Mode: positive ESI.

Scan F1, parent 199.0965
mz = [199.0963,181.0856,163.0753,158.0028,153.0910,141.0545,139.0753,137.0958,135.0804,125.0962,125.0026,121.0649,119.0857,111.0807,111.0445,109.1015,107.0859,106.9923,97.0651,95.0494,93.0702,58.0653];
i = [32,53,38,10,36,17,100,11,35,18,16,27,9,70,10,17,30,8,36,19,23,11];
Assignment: Neutral losses: H2O to 181.0856, 2 H2O to 163.0753, CH2O2 to 153.0910, C2H4O2 to 139.0753. Ion formula C10H15O4+; adduct and structure open. A better scan would help confirm this. Estimated probability 0.95. Eluted at 2.5 min.
Possible structures for C10H14O4 [M+H]+ (probability): 1,2-Dihydroxymint lactone, CC1=C2CCC(C)(O)C(O)C2OC1=O, p=0.04 | Decarestrictine A, CC1CC2OC2C=CC(O)CC(=O)O1, p=0.03 | 3-hydroxy-2,2,9-trimethyl-1,6-dioxaspiro[4.4]non-8-en-7-one, CC1=CC(=O)OC12CC(O)C(C)(C)O2, p=0.03 | none of these, p=0.90

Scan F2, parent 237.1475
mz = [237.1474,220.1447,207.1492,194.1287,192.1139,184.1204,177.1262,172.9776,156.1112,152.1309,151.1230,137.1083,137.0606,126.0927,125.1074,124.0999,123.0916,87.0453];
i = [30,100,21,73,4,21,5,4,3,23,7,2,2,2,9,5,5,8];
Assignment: Unassigned. Eluted at 2.4 min.

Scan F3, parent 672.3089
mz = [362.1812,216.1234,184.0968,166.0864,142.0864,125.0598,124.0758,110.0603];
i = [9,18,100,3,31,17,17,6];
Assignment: Assigned ions: 216.1234 C10H18NO4+, 184.0968 C9H14NO3+, 142.0864 C7H12NO2+. Ion C28H50NO17+, likely [M+H]+ of C28H49NO17; structure open. Estimated probability 0.87. Eluted at 2.5 min.

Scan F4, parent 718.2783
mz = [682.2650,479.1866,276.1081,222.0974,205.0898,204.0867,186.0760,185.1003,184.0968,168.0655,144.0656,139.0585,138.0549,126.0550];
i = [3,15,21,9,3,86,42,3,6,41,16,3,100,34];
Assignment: Peaks explained: 276.1081 C11H18NO7+, 204.0867 C8H14NO5+, 186.0760 C8H12NO4+, 168.0655 C8H10NO3+, 138.0549 C7H8NO2+, 126.0550 C6H8NO2+. Ion C28H48NO20+, likely [M+H]+ of C28H47NO20; structure open. Estimated probability 0.89. Eluted at 2.6 min.

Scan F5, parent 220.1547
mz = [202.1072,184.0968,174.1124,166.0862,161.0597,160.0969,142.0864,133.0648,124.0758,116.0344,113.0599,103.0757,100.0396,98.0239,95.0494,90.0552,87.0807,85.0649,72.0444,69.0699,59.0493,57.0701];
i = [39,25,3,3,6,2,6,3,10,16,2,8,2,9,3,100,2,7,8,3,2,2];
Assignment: Tentative composition C10H22NO4+. A better scan would help confirm this. Estimated probability 0.79. Eluted at 2.4 min.

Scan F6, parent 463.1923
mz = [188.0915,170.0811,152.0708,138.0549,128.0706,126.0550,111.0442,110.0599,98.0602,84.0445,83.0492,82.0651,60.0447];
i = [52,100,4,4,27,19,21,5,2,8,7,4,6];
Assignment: Tentative composition C19H31N2O11+. Estimated probability 0.89. Eluted at 2.6 min.

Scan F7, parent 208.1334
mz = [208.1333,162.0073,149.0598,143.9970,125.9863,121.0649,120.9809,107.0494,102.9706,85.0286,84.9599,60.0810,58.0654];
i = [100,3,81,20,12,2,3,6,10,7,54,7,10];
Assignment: Neutral losses: C3H9N to 149.0598. Ion formula C12H18NO2+; adduct and structure open. A better scan would help confirm this. Eluted at 2.4 min.

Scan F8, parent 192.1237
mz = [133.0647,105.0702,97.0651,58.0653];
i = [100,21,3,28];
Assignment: Ion formula C8H18NO4+; adduct and structure open. Eluted at 2.5 min.

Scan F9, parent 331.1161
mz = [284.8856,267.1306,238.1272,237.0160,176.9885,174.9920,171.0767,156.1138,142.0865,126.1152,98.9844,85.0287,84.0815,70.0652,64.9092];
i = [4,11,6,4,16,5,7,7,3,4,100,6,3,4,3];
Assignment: Ion C13H24KO7+, likely [M+K]+ of C13H24O7; structure open. Another ion of the same compound would help confirm this. Estimated probability 0.84. Eluted at 2.5 min.

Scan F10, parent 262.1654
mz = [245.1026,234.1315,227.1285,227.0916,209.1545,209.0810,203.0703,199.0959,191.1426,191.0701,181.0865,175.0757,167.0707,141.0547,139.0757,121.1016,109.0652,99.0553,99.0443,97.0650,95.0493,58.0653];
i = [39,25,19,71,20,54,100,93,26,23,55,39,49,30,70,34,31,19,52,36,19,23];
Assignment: Neutral losses: H2O + NH3 to 227.1285. Peaks explained: 199.0959 C10H15O4+, 181.0865 C10H13O3+, 139.0757 C8H11O2+, 99.0443 C5H7O2+. Tentative composition C12H24NO5+. Estimated probability 0.83. Eluted at 2.5 min.

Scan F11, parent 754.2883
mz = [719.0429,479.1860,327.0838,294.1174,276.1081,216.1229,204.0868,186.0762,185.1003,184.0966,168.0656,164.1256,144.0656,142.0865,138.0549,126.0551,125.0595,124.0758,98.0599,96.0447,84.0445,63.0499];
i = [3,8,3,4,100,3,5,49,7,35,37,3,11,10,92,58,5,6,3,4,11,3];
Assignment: Fragment formulas: 276.1081 C11H18NO7+, 138.0549 C7H8NO2+, 126.0551 C6H8NO2+. Tentatively CC(=O)NC1C(OC2C(CO)OC(O)C(NC(C)=O)C2OC(C)C(=O)O)OC(CO)C(OC2OC(CO)C(O)C(OC(C)C(=O)O)C2NC(C)=O)C1O or a related isomer (C30H49N3O20, [M+H-H2O]+). Estimated probability 0.52. Eluted at 2.6 min.
Possible structures for C30H49N3O20 [M+H-H2O]+ (probability): CC(=O)NC1C(OC2C(CO)OC(O)C(NC(C)=O)C2OC(C)C(=O)O)OC(CO)C(OC2OC(CO)C(O)C(OC(C)C(=O)O)C2NC(C)=O)C1O, p=0.23 | none of these, p=0.77

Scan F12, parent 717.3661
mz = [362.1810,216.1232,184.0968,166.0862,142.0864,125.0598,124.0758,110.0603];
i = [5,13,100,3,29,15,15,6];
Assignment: Low-mass fragments fit 110.0603 C6H8NO+. Tentative formulas, best first: C30H57N2O17+ (100% of fragment height). Eluted at 2.5 min.

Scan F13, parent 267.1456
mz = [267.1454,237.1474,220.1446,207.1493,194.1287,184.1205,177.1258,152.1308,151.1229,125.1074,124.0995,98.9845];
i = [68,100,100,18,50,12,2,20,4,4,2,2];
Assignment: Tentative composition C11H23O7+. A better scan would help confirm this. Some main peaks are unassigned, so the spectrum may be mixed. Eluted at 2.4 min.

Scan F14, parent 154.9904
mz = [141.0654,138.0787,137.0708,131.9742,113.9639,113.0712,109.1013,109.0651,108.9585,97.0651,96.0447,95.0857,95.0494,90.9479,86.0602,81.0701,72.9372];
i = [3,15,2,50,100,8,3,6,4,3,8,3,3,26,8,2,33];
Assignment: Likely inorganic or metal-containing ion. Estimated probability 0.80. Eluted at 2.3 min.

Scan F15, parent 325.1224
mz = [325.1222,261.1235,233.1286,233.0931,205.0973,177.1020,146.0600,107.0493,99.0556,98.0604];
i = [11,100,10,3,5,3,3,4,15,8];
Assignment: Fragments: 261.1235 C14H17N2O3+, 233.1286 C13H17N2O2+, 99.0556 C4H7N2O+. Ion C15H21N2O4S+, likely [M+H]+ of C15H20N2O4S; structure open. Estimated probability 0.78. Eluted at 2.5 min.

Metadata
Species named by the depositors: Cyanobacteria
Instrument: Q Exactive
Preparation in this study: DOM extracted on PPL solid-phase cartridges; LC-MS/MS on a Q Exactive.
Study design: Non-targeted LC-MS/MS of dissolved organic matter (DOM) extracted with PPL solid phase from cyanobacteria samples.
Extract: PPL solid phase extraction
Material: dissolved organic matter PPL extract
Study: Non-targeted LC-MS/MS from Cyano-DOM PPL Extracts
